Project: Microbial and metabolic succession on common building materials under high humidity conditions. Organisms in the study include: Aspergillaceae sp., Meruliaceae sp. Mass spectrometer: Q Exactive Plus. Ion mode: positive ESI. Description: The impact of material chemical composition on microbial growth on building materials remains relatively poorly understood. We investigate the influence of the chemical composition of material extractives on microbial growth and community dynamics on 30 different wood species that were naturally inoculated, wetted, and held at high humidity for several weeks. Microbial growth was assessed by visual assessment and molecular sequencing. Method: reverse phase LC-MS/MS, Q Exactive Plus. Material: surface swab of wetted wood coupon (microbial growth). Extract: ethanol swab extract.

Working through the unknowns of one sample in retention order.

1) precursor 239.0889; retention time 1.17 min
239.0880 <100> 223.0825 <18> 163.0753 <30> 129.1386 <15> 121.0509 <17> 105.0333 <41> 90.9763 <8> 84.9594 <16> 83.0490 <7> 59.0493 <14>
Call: [M+Na]+ of C10H16O5; best candidate, uncertain: Lactone G (AA-DEG), O=C1CCCCC(=O)OCCOCCO1. This ion alone may not settle the call.
Peak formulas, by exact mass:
  239.0880 = precursor
  163.0753 = C10H11O2+ loss of H5NaO3
  105.0333 = C7H5O+ loss of C3H11NaO4
  83.0490 = C5H7O+ loss of C5H9NaO4
  59.0493 = C3H7O+ loss of C7H9NaO4

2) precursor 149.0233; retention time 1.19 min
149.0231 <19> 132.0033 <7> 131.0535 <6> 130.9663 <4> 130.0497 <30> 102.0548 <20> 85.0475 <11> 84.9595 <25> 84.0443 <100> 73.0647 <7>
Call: Ion formula probably C8H5O3+. A better scan would help confirm this. Much of the strong signal is not assigned to this ion.

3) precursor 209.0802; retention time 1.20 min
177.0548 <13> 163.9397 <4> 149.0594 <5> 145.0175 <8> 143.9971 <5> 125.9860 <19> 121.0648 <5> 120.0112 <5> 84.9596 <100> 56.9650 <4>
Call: Ion formula probably C11H13O4+. Much of the strong signal is not assigned to this ion.

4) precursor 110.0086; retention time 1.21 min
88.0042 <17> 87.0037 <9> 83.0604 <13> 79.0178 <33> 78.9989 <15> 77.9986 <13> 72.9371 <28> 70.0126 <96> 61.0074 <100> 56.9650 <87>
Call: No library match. Formula: undetermined.

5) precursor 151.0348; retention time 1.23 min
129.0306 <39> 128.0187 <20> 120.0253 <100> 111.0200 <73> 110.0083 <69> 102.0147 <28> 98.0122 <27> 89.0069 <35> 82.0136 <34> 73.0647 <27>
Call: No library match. Formula: undetermined.

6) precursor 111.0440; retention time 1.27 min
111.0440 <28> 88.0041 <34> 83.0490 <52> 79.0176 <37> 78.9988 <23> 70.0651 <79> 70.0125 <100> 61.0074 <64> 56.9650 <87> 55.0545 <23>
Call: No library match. Formula: undetermined. Losses from the precursor: CO to 83.0490, CH4O to 79.0176. Fragments with one fitting formula: 83.0490 C5H7O+, 79.0176 C5H3O+, 55.0545 C4H7+.

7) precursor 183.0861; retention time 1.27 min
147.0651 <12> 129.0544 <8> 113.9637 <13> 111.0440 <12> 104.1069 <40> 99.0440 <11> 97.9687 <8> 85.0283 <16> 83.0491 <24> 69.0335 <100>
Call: Likely Mannitol, OCC(O)C(O)C(O)C(O)CO or a close isomer (C6H14O6, [M+H]+).
Peak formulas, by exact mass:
  147.0651 = C6H11O4+ loss of 2 H2O
  129.0544 = C6H9O3+ loss of 3 H2O
  111.0440 = C6H7O2+ loss of H8O4
  99.0440 = C5H7O2+ loss of CH8O4
  85.0283 = C4H5O2+ loss of C2H10O4
  83.0491 = C5H7O+ loss of CH8O5
  69.0335 = C4H5O+ loss of C2H10O5
Ranked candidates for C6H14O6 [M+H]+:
  Mannitol, OCC(O)C(O)C(O)C(O)CO: 0.88
  none of these: 0.12

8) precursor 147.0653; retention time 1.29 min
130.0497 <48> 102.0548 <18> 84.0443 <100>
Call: Ion formula probably C6H11O4+. Possibly formed in the source. Much of the strong signal is not assigned to this ion.

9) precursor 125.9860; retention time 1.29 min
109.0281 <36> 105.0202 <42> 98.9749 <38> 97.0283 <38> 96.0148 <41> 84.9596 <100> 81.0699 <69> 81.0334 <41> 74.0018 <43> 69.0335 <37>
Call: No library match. Formula: undetermined. Losses from the precursor: HCN to 98.9749.

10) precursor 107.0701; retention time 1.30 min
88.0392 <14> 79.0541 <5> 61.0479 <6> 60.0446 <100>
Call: Likely formula C4H10O3 ([M+H]+, ion C4H11O3+). Much of the strong signal is not assigned to this ion.

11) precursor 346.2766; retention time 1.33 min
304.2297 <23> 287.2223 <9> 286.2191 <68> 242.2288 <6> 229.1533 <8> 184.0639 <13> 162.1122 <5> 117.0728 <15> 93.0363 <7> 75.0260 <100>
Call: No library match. Ranked ion formulas (unconfirmed): C19H40NO2S+ 0.09. Losses from the precursor: C3H6 to 304.2297.

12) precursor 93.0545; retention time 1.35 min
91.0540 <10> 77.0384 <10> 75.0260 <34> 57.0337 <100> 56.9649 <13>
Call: [M+H]+ of C3H8O3; best candidate, uncertain: Glycerol, OCC(O)CO. Class: Organooxygen compounds. A better scan would help confirm this.
Peak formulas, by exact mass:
  57.0337 = C3H5O+ loss of 2 H2O
Ranked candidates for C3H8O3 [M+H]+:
  Glycerol, OCC(O)CO: 0.63
  propane-1,1,2-triol, CC(O)C(O)O: 0.07
  propane-1,2,2-triol, CC(O)(O)CO: 0.03
  none of these: 0.27

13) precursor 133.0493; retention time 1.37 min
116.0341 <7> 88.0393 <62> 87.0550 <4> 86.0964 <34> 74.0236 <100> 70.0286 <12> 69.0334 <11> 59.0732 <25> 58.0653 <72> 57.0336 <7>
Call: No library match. Formula: undetermined. Losses from the precursor: CH2O2 + H2O to 69.0334. Fragments with one fitting formula: 88.0393 C3H6NO2+, 74.0236 C2H4NO2+, 70.0286 C3H4NO+, 69.0334 C4H5O+, 57.0336 C3H5O+.

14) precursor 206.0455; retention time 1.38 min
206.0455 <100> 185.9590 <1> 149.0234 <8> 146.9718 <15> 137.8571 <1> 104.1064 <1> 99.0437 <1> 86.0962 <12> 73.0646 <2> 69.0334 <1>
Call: [M+Na]+ of C5H13NO4S, probably choline sulfate, C[N+](C)(C)CCOS(=O)(=O)[O-]. Class: Organic sulfuric acids and derivatives.
Peak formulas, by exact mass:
  206.0455 = precursor
  146.9718 = C2H4NaO4S+ loss of C3H9N
  99.0437 = C5H7O2+ loss of H6NNaO2S
  86.0962 = C5H12N+ loss of HNaO4S
  73.0646 = C4H9O+ loss of CH4NNaO3S
  69.0334 = C4H5O+ loss of CH8NNaO3S
Ranked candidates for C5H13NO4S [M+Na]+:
  choline sulfate, C[N+](C)(C)CCOS(=O)(=O)[O-]: 0.74
  none of these: 0.26

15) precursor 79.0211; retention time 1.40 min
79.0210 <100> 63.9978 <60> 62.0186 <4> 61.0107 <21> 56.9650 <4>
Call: Best structure, with high confidence: Dimethyl sulfoxide, C[S+](C)[O-] (C2H6OS, [M+H]+).
Peak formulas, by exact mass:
  79.0210 = precursor
  61.0107 = C2H5S+ loss of H2O
Ranked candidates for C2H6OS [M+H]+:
  Dimethyl sulfoxide, C[S+](C)[O-]: 0.90
  none of these: 0.10
